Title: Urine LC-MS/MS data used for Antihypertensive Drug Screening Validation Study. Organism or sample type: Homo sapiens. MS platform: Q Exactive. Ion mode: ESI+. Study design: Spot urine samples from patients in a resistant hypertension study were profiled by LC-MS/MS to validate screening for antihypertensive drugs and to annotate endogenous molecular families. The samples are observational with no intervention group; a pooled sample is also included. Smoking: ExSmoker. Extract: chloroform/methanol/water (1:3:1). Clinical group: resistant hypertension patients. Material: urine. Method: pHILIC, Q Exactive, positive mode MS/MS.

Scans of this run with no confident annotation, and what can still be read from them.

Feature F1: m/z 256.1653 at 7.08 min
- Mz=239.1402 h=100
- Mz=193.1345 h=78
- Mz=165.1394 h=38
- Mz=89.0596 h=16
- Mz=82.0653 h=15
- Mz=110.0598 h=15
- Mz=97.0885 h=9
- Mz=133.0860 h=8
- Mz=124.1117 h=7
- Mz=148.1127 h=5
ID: By mass alone: 133.0860 C6H13O3+, 124.1117 C8H14N+, 110.0598 C6H8NO+, 89.0596 C4H9O2+, 82.0653 C5H8N+.

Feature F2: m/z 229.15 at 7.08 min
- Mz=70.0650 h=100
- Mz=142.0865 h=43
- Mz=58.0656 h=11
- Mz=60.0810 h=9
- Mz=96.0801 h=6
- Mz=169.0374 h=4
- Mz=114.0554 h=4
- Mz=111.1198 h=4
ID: By mass alone: 60.0810 C3H10N+, 58.0656 C3H8N+.

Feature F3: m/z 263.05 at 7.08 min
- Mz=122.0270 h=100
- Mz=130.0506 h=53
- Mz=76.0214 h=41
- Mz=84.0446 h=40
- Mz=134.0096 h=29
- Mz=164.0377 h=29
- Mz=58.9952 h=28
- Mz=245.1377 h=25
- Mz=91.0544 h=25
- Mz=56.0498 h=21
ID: By mass alone: 91.0544 C7H7+, 84.0446 C4H6NO+, 56.0498 C3H6N+.

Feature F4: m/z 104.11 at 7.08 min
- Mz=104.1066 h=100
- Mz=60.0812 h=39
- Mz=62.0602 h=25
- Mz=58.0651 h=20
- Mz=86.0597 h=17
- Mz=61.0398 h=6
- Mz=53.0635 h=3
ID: Unknown.

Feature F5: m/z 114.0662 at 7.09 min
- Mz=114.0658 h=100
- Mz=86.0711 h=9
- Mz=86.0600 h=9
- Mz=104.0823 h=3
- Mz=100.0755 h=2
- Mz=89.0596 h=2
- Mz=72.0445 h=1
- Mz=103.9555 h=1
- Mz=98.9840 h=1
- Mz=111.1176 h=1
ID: By mass alone: 86.0711 C3H8N3+, 86.0600 C4H8NO+, 72.0445 C3H6NO+.

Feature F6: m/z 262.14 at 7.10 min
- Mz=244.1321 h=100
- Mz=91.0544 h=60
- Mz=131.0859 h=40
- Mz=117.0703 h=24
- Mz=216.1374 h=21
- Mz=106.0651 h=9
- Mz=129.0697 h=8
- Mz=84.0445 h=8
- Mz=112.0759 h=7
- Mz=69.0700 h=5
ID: By mass alone: 112.0759 C6H10NO+, 106.0651 C7H8N+, 91.0544 C7H7+, 84.0445 C4H6NO+, 69.0700 C5H9+.

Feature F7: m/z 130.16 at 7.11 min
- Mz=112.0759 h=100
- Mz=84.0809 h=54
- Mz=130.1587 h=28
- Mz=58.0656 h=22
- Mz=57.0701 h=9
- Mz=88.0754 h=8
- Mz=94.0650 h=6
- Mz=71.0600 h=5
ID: By mass alone: 58.0656 C3H8N+, 57.0701 C4H9+.

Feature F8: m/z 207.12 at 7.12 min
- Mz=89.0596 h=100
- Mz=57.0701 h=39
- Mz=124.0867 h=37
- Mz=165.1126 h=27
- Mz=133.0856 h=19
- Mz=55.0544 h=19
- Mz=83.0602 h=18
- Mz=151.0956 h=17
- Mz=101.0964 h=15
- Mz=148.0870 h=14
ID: By mass alone: 165.1126 C7H17O4+, 133.0856 C6H13O3+, 124.0867 C6H10N3+, 83.0602 C4H7N2+, 57.0701 C4H9+, 55.0544 C4H7+.

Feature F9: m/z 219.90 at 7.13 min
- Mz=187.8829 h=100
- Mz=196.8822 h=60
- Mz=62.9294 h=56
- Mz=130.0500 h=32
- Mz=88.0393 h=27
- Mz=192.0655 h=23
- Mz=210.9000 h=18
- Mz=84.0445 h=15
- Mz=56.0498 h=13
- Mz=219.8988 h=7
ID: Reads as inorganic or metal-containing ion. This scan alone may not settle the call. Estimated probability 0.78.

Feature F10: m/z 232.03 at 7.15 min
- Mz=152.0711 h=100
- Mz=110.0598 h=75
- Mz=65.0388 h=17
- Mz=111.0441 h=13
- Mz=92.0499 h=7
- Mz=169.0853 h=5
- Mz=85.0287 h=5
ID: Unknown.

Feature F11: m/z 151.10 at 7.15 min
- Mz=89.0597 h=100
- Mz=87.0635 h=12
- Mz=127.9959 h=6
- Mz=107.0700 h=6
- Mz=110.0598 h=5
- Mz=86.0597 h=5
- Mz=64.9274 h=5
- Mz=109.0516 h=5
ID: By mass alone: 110.0598 C6H8NO+.

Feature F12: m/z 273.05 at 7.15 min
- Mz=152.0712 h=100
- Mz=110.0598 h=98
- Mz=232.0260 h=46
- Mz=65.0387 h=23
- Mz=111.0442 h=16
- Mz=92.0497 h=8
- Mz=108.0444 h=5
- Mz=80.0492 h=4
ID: By mass alone: 111.0442 C6H7O2+, 108.0444 C6H6NO+, 92.0497 C6H6N+, 65.0387 C5H5+.

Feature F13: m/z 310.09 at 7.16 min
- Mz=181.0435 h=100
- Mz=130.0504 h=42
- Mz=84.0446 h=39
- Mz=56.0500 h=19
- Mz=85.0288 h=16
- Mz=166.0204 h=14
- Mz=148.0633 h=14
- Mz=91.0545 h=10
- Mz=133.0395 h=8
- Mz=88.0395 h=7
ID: By mass alone: 130.0504 C5H8NO3+, 91.0545 C7H7+, 88.0395 C3H6NO2+, 85.0288 C4H5O2+, 84.0446 C4H6NO+, 56.0500 C3H6N+.

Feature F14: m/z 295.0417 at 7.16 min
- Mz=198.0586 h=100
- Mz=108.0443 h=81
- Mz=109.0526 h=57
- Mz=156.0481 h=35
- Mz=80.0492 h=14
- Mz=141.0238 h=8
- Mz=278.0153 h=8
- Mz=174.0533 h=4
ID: By mass alone: 108.0443 C6H6NO+, 80.0492 C5H6N+.

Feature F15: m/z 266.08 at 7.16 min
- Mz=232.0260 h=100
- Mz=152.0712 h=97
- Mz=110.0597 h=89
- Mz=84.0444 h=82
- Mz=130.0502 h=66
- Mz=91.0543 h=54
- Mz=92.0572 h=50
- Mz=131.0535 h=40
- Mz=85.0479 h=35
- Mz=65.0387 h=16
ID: By mass alone: 152.0712 C8H10NO2+, 130.0502 C5H8NO3+, 110.0597 C6H8NO+, 91.0543 C7H7+, 84.0444 C4H6NO+, 65.0387 C5H5+.

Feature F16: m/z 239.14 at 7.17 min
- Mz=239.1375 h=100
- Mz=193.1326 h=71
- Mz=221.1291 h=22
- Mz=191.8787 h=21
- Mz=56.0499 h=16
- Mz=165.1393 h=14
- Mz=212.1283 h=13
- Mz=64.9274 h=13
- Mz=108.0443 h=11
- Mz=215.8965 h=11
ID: By mass alone: 108.0443 C6H6NO+, 56.0499 C3H6N+.

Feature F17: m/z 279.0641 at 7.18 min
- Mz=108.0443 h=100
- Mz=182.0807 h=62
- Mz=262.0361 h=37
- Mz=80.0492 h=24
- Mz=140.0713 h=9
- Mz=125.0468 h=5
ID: By mass alone: 108.0443 C6H6NO+, 80.0492 C5H6N+.

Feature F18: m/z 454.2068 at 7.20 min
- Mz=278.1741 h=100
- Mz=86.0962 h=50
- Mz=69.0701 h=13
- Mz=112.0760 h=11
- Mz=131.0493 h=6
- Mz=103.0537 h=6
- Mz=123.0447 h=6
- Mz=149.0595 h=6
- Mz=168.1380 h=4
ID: By mass alone: 112.0760 C6H10NO+, 86.0962 C5H12N+, 69.0701 C5H9+.

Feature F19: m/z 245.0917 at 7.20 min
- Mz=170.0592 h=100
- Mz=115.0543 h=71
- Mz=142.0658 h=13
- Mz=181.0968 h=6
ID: By mass alone: 115.0543 C9H7+.

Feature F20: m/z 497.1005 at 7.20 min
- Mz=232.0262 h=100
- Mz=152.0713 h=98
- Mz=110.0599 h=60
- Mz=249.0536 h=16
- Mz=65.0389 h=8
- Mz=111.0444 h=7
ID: By mass alone: 111.0444 C6H7O2+, 110.0599 C6H8NO+, 65.0389 C5H5+.

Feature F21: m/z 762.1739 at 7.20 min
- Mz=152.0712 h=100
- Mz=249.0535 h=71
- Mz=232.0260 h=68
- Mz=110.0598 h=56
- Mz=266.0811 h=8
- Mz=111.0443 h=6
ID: By mass alone: 111.0443 C6H7O2+, 110.0598 C6H8NO+.

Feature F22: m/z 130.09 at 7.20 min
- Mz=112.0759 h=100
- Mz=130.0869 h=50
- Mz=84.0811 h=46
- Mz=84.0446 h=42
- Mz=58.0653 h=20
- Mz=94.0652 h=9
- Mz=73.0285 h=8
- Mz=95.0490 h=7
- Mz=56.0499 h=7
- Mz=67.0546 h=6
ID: Not annotated.

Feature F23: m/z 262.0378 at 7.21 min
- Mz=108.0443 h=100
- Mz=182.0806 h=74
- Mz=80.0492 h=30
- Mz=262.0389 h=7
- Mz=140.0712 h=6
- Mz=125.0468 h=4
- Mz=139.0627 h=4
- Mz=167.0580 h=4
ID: By mass alone: 108.0443 C6H6NO+, 80.0492 C5H6N+.

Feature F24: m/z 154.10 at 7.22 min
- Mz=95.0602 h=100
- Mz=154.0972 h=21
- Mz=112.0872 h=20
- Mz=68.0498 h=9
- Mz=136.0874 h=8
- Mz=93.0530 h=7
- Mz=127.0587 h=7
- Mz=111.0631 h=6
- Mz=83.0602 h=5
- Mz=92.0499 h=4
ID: No confident match or formula.

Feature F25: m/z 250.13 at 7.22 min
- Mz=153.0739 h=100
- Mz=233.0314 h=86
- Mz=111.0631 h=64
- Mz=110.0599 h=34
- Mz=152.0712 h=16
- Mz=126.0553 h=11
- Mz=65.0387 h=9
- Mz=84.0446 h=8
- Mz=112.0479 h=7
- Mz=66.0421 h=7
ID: By mass alone: 84.0446 C4H6NO+, 65.0387 C5H5+.

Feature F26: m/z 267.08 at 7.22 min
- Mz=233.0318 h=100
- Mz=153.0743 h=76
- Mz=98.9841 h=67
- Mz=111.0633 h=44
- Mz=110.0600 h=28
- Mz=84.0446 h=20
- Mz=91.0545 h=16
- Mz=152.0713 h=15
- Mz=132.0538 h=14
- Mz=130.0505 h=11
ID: By mass alone: 110.0600 C6H8NO+, 91.0545 C7H7+, 84.0446 C4H6NO+.

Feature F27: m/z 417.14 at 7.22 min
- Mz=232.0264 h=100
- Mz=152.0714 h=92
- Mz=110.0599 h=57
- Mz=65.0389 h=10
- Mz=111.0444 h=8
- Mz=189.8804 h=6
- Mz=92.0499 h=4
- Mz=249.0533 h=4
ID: By mass alone: 111.0444 C6H7O2+, 110.0599 C6H8NO+, 65.0389 C5H5+.

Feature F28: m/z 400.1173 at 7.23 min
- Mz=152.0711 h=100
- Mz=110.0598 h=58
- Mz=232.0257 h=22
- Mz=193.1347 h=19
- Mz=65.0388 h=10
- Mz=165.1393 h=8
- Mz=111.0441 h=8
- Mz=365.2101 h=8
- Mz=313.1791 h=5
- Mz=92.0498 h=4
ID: By mass alone: 152.0711 C8H10NO2+, 111.0441 C6H7O2+, 110.0598 C6H8NO+, 65.0388 C5H5+.

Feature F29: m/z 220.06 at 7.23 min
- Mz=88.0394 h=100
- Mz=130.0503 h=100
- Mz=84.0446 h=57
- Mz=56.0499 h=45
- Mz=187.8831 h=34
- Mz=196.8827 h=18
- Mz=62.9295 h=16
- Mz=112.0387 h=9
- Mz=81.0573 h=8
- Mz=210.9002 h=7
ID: By mass alone: 130.0503 C5H8NO3+, 88.0394 C3H6NO2+, 84.0446 C4H6NO+, 56.0499 C3H6N+.

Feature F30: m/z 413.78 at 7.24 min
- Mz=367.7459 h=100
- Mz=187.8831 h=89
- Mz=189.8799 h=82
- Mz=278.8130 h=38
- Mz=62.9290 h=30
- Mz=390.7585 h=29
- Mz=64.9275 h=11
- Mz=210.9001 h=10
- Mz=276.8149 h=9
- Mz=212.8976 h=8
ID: Reads as inorganic or metal-containing ion. Estimated probability 0.80.

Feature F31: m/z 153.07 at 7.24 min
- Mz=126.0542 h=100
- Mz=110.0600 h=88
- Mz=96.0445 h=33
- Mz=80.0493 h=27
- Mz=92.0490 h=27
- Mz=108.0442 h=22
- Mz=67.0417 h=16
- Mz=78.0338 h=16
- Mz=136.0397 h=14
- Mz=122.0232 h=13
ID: Unknown.

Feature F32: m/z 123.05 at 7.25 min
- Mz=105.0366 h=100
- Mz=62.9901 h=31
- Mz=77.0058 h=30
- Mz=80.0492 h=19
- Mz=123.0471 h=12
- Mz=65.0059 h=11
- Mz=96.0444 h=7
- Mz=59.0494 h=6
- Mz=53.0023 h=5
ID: Unassigned.

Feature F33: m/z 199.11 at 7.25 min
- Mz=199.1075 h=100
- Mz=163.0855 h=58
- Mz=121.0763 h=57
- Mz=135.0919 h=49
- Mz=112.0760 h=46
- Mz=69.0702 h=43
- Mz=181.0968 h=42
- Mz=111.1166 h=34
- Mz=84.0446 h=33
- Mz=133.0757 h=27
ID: By mass alone: 135.0919 C8H11N2+, 133.0757 C8H9N2+, 121.0763 C7H9N2+, 112.0760 C6H10NO+, 111.1166 C8H15+, 69.0702 C5H9+.

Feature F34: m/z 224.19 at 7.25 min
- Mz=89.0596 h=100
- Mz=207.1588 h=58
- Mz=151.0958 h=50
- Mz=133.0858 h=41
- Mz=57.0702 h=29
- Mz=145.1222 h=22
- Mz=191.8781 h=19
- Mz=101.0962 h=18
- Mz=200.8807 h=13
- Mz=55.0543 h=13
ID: No confident match or formula.
